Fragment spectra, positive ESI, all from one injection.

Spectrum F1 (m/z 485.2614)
341.1813 | 128 [C15H25N4O5+ (C7H12O3 lost)]
263.1380 | 50
259.1143 | 114
245.1298 | 81
244.1306 | 259
243.1346 | 521 [C11H19N2O4+]
226.1250 | 98
225.1231 | 692 [C11H17N2O3+]
217.1332 | 76 [C13H17N2O+]
198.1312 | 137
197.1286 | 1000 [C10H17N2O2+]
187.1083 | 64 [C8H15N2O3+]
169.1345 | 56 [C9H17N2O+]
155.0828 | 53 [C7H11N2O2+]
147.0772 | 52 [C5H11N2O3+]
132.1021 | 51 [C6H14NO2+]
129.1020 | 126 [C6H13N2O+]
129.0656 | 170 [C5H9N2O2+]
120.0812 | 87 [C8H10N+]
116.0700 | 99 [C5H10NO2+]
86.0969 | 170 [C5H12N+]
84.0462 | 40
ID: Ion formula probably C22H37N4O8+. (p = 0.63). It comes off at 2.3 min.

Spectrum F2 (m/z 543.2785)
374.1751 | 190
373.1713 | 997
356.1422 | 211
300.1555 | 262 [C13H22N3O5+]
282.1449 | 233 [C13H20N3O4+]
279.1456 | 533
276.1175 | 367
263.1397 | 181 [C14H19N2O3+]
259.0919 | 361
258.1073 | 537
244.1676 | 172
244.1277 | 190
226.1183 | 646 [C10H16N3O3+]
213.1220 | 176
211.1080 | 1000 [C10H15N2O3+]
198.1236 | 263 [C9H16N3O2+]
197.1287 | 184 [C10H17N2O2+]
169.0954 | 192
129.1022 | 213 [C6H13N2O+]
116.0721 | 173 [C5H10NO2+]
115.0868 | 188 [C5H11N2O+]
86.0979 | 207 [C5H12N+]
ID: Ion C23H39N6O9+, likely [M+H]+ of C23H38N6O9; structure open. This scan alone may not settle the call. (p = 0.87). It comes off at 2.3 min.

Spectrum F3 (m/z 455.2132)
279.1456 | 242
263.1378 | 158
229.1504 | 165
215.1393 | 1000 [C10H19N2O3+]
213.1239 | 209 [C10H17N2O3+]
213.0875 | 124 [C9H13N2O4+]
211.1430 | 126 [C11H19N2O2+]
197.1299 | 130 [C10H17N2O2+]
195.0756 | 154 [C9H11N2O3+]
183.1485 | 156 [C10H19N2O+]
181.1343 | 161 [C10H17N2O+]
181.0980 | 379 [C9H13N2O2+]
169.1348 | 237 [C9H17N2O+]
167.0802 | 165 [C8H11N2O2+]
156.0768 | 136 [C6H10N3O2+]
129.1026 | 221 [C6H13N2O+]
121.0405 | 146 [C6H5N2O+]
120.0807 | 155 [C8H10N+]
120.0566 | 136 [C6H6N3+]
116.0705 | 209 [C5H10NO2+]
110.0718 | 160 [C5H8N3+]
102.0549 | 140 [C4H8NO2+]
ID: Ion C20H31N4O8+, likely [M+H]+ of C20H30N4O8; structure open. This scan alone may not settle the call. (p = 0.86). It comes off at 2.4 min.
Possible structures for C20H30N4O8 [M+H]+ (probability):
CC(C)C(NC(=O)C1CCCN1C(=O)C(CCC(=O)O)NC(=O)C1CCC(=O)N1)C(=O)O (in silico) (0.13)
other (0.87)

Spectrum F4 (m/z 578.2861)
429.2166 | 331
428.2138 | 543
376.1910 | 328
332.1278 | 398 [C13H22N3O5S+]
331.1610 | 399
314.1714 | 433
312.1913 | 243
268.1280 | 305
263.1391 | 965 [C14H19N2O3+]
259.0764 | 271
245.1269 | 277
229.1549 | 1000 [C11H21N2O3+]
226.1205 | 392
217.1227 | 296 [C14H17O2+]
215.1400 | 347 [C10H19N2O3+]
185.0938 | 476 [C8H13N2O3+]
181.0952 | 250
130.0875 | 280 [C6H12NO2+]
129.1014 | 288 [C6H13N2O+]
120.0805 | 732 [C8H10N+]
116.0710 | 554 [C5H10NO2+]
110.0727 | 462
ID: Ion formula probably C24H44N5O9S+. This scan alone may not settle the call. (p = 0.71). It comes off at 2.4 min.

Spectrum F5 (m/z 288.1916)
253.1665 | 81
226.0858 | 77
215.1363 | 97
209.1403 | 75
197.1275 | 108 [C10H17N2O2+ (C3H9NO2 lost)]
181.0936 | 85
175.1202 | 140
170.0968 | 134 [C12H12N+ (CH14N2O4 lost)]
170.0602 | 75
158.0629 | 74
156.0800 | 72 [C11H10N+ (C2H16N2O4 lost)]
152.1481 | 73
130.1051 | 159
130.0650 | 216 [C9H8N+ (C4H18N2O4 lost)]
129.1018 | 1000 [C6H13N2O+ (C7H13NO3 lost)]
120.0801 | 371 [C8H10N+ (C5H16N2O4 lost)]
112.0862 | 85 [C5H10N3+ (C8H16O4 lost)]
110.0727 | 171
98.0595 | 99 [C5H8NO+ (C8H18N2O3 lost)]
95.0613 | 88 [C5H7N2+ (C8H19NO4 lost)]
84.0809 | 200 [C5H10N+]
84.0470 | 103
ID: Ion C13H26N3O4+, likely [M+H]+ of C13H25N3O4; structure open. This scan alone may not settle the call. (p = 0.92). It comes off at 2.4 min.
Possible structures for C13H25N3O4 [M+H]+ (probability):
Ile-Gly-Val, CCC(C)C(N)C(=O)NCC(=O)NC(C(=O)O)C(C)C (0.13)
other (0.87)

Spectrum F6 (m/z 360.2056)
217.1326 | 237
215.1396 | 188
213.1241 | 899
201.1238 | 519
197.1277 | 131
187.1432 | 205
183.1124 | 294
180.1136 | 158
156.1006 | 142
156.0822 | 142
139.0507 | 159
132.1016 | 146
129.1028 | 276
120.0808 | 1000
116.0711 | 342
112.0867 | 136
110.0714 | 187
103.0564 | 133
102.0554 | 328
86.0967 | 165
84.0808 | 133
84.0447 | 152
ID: By mass alone: 116.0711 C5H10NO2+, 102.0554 C4H8NO2+, 86.0967 C5H12N+, 84.0808 C5H10N+. Possible markers: 86.0967 (leucine or isoleucine immonium). Ranked ion formulas (unconfirmed): C16H31N3O4P+, score 0.09. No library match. It comes off at 2.4 min.

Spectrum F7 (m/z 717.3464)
715.3976 | 36
715.3583 | 27
502.2482 | 57
478.1996 | 28
477.1945 | 149
456.2043 | 30
397.2030 | 32
314.1326 | 37
284.1269 | 34
264.1431 | 159
263.1392 | 1000 [C14H19N2O3+]
240.1326 | 31
215.1393 | 188 [C10H19N2O3+]
213.1246 | 33
201.1234 | 30
187.1071 | 39
170.0567 | 28
129.1026 | 75 [C6H13N2O+]
121.0874 | 28
120.0810 | 149 [C8H10N+]
117.0748 | 43
116.0705 | 318 [C5H10NO2+]
ID: Ion C34H49N6O11+, likely [M+H]+ of C34H48N6O11; structure open. (p = 0.77). It comes off at 2.5 min.

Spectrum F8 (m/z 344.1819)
235.1191 | 56 [C10H19O6+ (C5H7N3 lost)]
215.1364 | 69
215.0817 | 75 [C12H11N2O2+ (C3H15NO4 lost)]
202.1277 | 92
201.1237 | 1000 [C9H17N2O3+ (C6H9NO3 lost)]
187.1072 | 168 [C8H15N2O3+ (C7H11NO3 lost)]
183.1107 | 125
169.1328 | 74 [C9H17N2O+ (C6H9NO5 lost)]
156.1034 | 309 [C8H14NO2+ (C7H12N2O4 lost)]
155.1182 | 167 [C8H15N2O+ (C7H11NO5 lost)]
142.1231 | 54 [C8H16NO+]
142.0859 | 92 [C7H12NO2+]
141.1035 | 119 [C7H13N2O+]
136.0751 | 75 [C8H10NO+]
130.0900 | 97
129.1021 | 197 [C6H13N2O+]
120.0794 | 76 [C8H10N+]
117.0729 | 62
116.0709 | 671 [C5H10NO2+]
110.0702 | 217 [C5H8N3+]
86.0967 | 262 [C5H12N+]
84.0817 | 71 [C5H10N+]
ID: [M+H]+ of C15H25N3O6; a weak lead is Asp-Ile-Pro, CCC(C)C(NC(=O)C(N)CC(=O)O)C(=O)N1CCCC1C(=O)O or something close to it. Class: Carboxylic acids and derivatives. (p = 0.51). It comes off at 2.5 min.
Possible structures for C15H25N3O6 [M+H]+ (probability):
Asp-Ile-Pro, CCC(C)C(NC(=O)C(N)CC(=O)O)C(=O)N1CCCC1C(=O)O (0.38)
Asp-Leu-Pro, CC(C)CC(NC(=O)C(N)CC(=O)O)C(=O)N1CCCC1C(=O)O (0.04)
other (0.58)

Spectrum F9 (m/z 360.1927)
247.1283 | 125
217.1346 | 202 [C13H17N2O+ (C6H9NO3 lost)]
214.1243 | 135
213.1232 | 958 [C10H17N2O3+ (C9H9NO lost)]
209.0550 | 304 [C9H9N2O4+ (C10H17N lost)]
201.1246 | 291 [C9H17N2O3+ (C10H9NO lost)]
197.1264 | 183 [C10H17N2O2+ (C9H9NO2 lost)]
180.1121 | 112 [C9H14N3O+ (C10H12O3 lost)]
175.1169 | 131
167.0457 | 135 [C7H7N2O3+ (C12H19NO lost)]
140.0729 | 147
139.0508 | 221 [C6H7N2O2+]
130.0637 | 163 [C9H8N+]
129.1030 | 251 [C6H13N2O+]
120.0806 | 1000 [C8H10N+]
116.0715 | 310 [C5H10NO2+]
115.0858 | 160 [C5H11N2O+]
112.1135 | 117 [C7H14N+]
110.0708 | 219 [C5H8N3+]
103.0544 | 116 [C8H7+]
86.0970 | 172 [C5H12N+]
84.0818 | 118 [C5H10N+]
ID: [M+H]+ of C19H25N3O4; a weak lead is Pro-Phe-Pro, O=C(NC(Cc1ccccc1)C(=O)N1CCCC1C(=O)O)C1CCCN1 or something close to it. This scan alone may not settle the call. (p = 0.51). It comes off at 2.5 min.
Possible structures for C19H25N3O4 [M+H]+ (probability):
Pro-Phe-Pro, O=C(NC(Cc1ccccc1)C(=O)N1CCCC1C(=O)O)C1CCCN1 (0.36)
other (0.64)

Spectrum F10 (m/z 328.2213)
229.1551 | 673 [C11H21N2O3+ (C5H9NO lost)]
216.1410 | 217
215.1396 | 1000 [C10H19N2O3+ (C6H11NO lost)]
213.1214 | 312 [C10H17N2O3+ (C6H13NO lost)]
209.0951 | 217
208.1090 | 163
201.1241 | 281 [C9H17N2O3+ (C7H13NO lost)]
201.0653 | 318
183.1481 | 319 [C10H19N2O+ (C6H11NO3 lost)]
183.1128 | 149 [C9H15N2O2+ (C7H15NO2 lost)]
181.0975 | 162 [C9H13N2O2+ (C7H17NO2 lost)]
180.1114 | 171
159.0899 | 166
155.0609 | 152 [C10H7N2+ (C6H23NO4 lost)]
130.0509 | 196 [C5H8NO3+ (C11H22N2O lost)]
129.1020 | 860 [C6H13N2O+ (C10H17NO3 lost)]
120.0822 | 406 [C8H10N+]
116.0712 | 213 [C5H10NO2+]
110.0715 | 404 [C5H8N3+]
98.0592 | 159 [C5H8NO+]
86.0992 | 243
84.0811 | 369 [C5H10N+]
ID: Ion C16H30N3O4+, likely [M+H]+ of C16H29N3O4; structure open. This scan alone may not settle the call. (p = 0.90). It comes off at 2.6 min.
Possible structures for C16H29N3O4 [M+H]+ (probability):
Val-Leu-Pro, CC(C)CC(NC(=O)C(N)C(C)C)C(=O)N1CCCC1C(=O)O (0.23)
Val-Ile-Pro, CCC(C)C(NC(=O)C(N)C(C)C)C(=O)N1CCCC1C(=O)O (0.09)
other (0.68)

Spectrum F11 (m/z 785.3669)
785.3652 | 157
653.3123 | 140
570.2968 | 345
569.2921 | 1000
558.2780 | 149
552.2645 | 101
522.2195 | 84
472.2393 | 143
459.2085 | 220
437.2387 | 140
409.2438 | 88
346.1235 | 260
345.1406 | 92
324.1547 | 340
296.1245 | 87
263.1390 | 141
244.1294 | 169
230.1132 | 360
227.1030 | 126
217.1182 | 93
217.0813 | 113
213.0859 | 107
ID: Ion formula probably C33H53N8O14+. (p = 0.59). It comes off at 2.6 min.

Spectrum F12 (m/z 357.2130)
228.1689 | 192 [C11H22N3O2+ (C5H7NO3 lost)]
226.1184 | 794 [C10H16N3O3+ (C6H13NO2 lost)]
213.1230 | 654 [C10H17N2O3+ (C6H12N2O2 lost)]
212.1021 | 185 [C9H14N3O3+ (C7H15NO2 lost)]
201.1219 | 217 [C9H17N2O3+ (C7H12N2O2 lost)]
200.1774 | 173
198.1236 | 343 [C9H16N3O2+ (C7H13NO3 lost)]
197.1279 | 217 [C10H17N2O2+ (C6H12N2O3 lost)]
183.1118 | 173 [C9H15N2O2+ (C7H14N2O3 lost)]
181.1330 | 232 [C10H17N2O+ (C6H12N2O4 lost)]
180.1130 | 409 [C9H14N3O+ (C7H15NO4 lost)]
169.0769 | 897 [C11H9N2+ (C5H20N2O5 lost)]
148.0600 | 243 [C5H10NO4+]
136.0762 | 222 [C8H10NO+]
130.0501 | 302 [C5H8NO3+]
129.1024 | 1000 [C6H13N2O+]
120.0808 | 610 [C8H10N+]
116.0698 | 387 [C5H10NO2+]
115.0872 | 379 [C5H11N2O+]
110.0717 | 294 [C5H8N3+]
86.0974 | 274 [C5H12N+]
84.0812 | 249 [C5H10N+]
ID: Ion C16H29N4O5+, likely [M+H]+ of C16H28N4O5; structure open. (p = 0.75). It comes off at 2.7 min.

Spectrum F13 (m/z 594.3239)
594.3239 | 449 [C27H44N7O8+ precursor]
366.2199 | 134
365.2181 | 578
338.2263 | 239
337.2229 | 1000
314.1703 | 69
293.1584 | 58
268.1657 | 58 [C13H22N3O3+]
263.1381 | 89
253.1353 | 81
252.1336 | 433 [C12H18N3O3+]
240.1694 | 237
231.1158 | 69
230.1134 | 818
217.1180 | 89
184.1514 | 70
183.1492 | 592 [C10H19N2O+]
156.0833 | 78
155.0819 | 801 [C7H11N2O2+]
127.0873 | 61 [C6H11N2O+]
120.0811 | 69 [C8H10N+]
116.0706 | 88 [C5H10NO2+]
ID: [M+H]+ of C27H43N7O8; a weak lead is CCC(C)C(NC(=O)C1CCCN1C(=O)CNC(=O)C1CCCN1)C(=O)N1CCCC1C(=O)NC(CC(N)=O)C(=O)O or something close to it. (p = 0.67). It comes off at 2.7 min.
Possible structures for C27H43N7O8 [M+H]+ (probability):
CCC(C)C(NC(=O)C1CCCN1C(=O)CNC(=O)C1CCCN1)C(=O)N1CCCC1C(=O)NC(CC(N)=O)C(=O)O (0.67)
CC(C)CC(NC(=O)C1CCCN1C(=O)CNC(=O)C1CCCN1)C(=O)N1CCCC1C(=O)NC(CC(N)=O)C(=O)O (in silico) (0.04)
other (0.29)

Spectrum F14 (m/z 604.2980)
604.2977 | 624 [C29H42N5O9+ precursor]
490.2375 | 233
489.2345 | 758 [C24H33N4O7+ (C5H9NO2 lost)]
461.2392 | 219
441.2340 | 339
360.1912 | 355
342.1806 | 122
327.1722 | 126
326.1709 | 854
262.1263 | 177
261.1237 | 1000 [C14H17N2O3+]
245.1136 | 102 [C10H17N2O5+]
234.1306 | 127
233.1283 | 678 [C13H17N2O2+]
229.1178 | 224 [C10H17N2O4+]
228.1050 | 100
227.1027 | 799 [C10H15N2O4+]
201.1238 | 181 [C9H17N2O3+]
197.1290 | 719 [C10H17N2O2+]
169.1337 | 678 [C9H17N2O+]
136.0760 | 523 [C8H10NO+]
116.0715 | 155 [C5H10NO2+]
ID: [M+H]+ of C29H41N5O9; probably beta-casochemotide-1, CC(C)C(NC(=O)C1CCCN1C(=O)C(N)Cc1ccc(O)cc1)C(=O)NC(CCC(=O)O)C(=O)N1CCCC1C(=O)O or a near isomer. Class: Polypeptides. (p = 0.74). It comes off at 2.8 min.
Possible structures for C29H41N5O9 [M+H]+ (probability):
beta-casochemotide-1, CC(C)C(NC(=O)C1CCCN1C(=O)C(N)Cc1ccc(O)cc1)C(=O)NC(CCC(=O)O)C(=O)N1CCCC1C(=O)O (0.74)
other (0.26)

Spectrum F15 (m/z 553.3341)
553.3349 | 100 [C26H45N6O7+ precursor]
440.2492 | 20
407.2652 | 14
343.1964 | 27
339.2032 | 15
310.2120 | 40
292.2030 | 24
246.1350 | 14
245.1318 | 102
244.1297 | 1000 [C10H18N3O4+]
227.1027 | 60
213.1232 | 44 [C10H17N2O3+]
212.1469 | 29
211.1445 | 247 [C11H19N2O2+]
208.1088 | 14
201.1236 | 14
197.1285 | 31
183.1495 | 118 [C10H19N2O+]
169.1337 | 29
147.0771 | 173 [C5H11N2O3+]
130.0504 | 19
129.1024 | 16
ID: [M+H]+ of C26H44N6O7; a weak lead is CC(C)CC(N)C(=O)N1CCCC1C(=O)NC(C(=O)N1CCCC1C(=O)NC(CCC(N)=O)C(=O)O)C(C)C or something close to it. (p = 0.54). It comes off at 2.8 min.
Possible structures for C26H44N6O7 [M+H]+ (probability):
CC(C)CC(N)C(=O)N1CCCC1C(=O)NC(C(=O)N1CCCC1C(=O)NC(CCC(N)=O)C(=O)O)C(C)C (0.54)
CCC(C)C(N)C(=O)N1CCCC1C(=O)NC(C(=O)N1CCCC1C(=O)NC(CCC(N)=O)C(=O)O)C(C)C (in silico) (0.07)
other (0.39)

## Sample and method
Source given for the study: environmental samples
Mass spectrometer: maXis
Preparation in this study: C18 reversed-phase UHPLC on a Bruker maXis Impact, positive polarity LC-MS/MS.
Setting: cave
Material: bacterial isolate
Data set: Cave Bacteria Metabolic Profiling
